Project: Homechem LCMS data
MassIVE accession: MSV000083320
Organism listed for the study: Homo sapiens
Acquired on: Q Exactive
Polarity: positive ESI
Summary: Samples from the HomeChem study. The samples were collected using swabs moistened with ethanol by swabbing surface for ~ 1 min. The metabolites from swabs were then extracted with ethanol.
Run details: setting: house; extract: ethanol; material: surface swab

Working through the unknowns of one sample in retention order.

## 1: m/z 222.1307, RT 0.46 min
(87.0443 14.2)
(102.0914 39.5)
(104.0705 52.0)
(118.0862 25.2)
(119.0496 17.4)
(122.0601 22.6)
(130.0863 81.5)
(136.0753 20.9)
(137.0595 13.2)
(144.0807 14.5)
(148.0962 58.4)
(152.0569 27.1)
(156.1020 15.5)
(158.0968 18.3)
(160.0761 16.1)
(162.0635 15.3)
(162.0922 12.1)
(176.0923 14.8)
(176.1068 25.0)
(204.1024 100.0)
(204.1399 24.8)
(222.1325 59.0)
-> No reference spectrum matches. Formula: undetermined. Low-mass fragments fit 148.0962 C6H14NO3+.

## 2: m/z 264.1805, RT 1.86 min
(82.0649 4.0) [C5H8N+]
(98.0600 10.5) [C5H8NO+]
(104.8619 3.3)
(128.0707 25.5) [C6H10NO2+]
(146.0810 100.0) [C6H12NO3+]
(180.9940 3.3)
(196.9534 4.0)
-> Ion formula probably C12H26NO5+.

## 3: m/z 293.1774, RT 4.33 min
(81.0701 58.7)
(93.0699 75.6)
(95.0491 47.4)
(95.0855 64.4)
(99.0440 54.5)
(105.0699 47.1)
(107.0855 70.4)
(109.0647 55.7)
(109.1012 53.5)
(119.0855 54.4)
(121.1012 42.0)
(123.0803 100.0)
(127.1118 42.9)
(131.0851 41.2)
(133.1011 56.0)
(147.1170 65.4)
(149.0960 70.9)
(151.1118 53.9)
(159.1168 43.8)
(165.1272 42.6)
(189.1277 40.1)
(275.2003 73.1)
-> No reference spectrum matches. Formula: undetermined. Low-mass fragments fit 159.1168 C12H15+, 147.1170 C11H15+, 133.1011 C10H13+, 131.0851 C10H11+, 127.1118 C8H15O+, 119.0855 C9H11+, 109.1012 C8H13+, 107.0855 C8H11+, 105.0699 C8H9+, 95.0855 C7H11+, 93.0699 C7H9+, 81.0701 C6H9+.
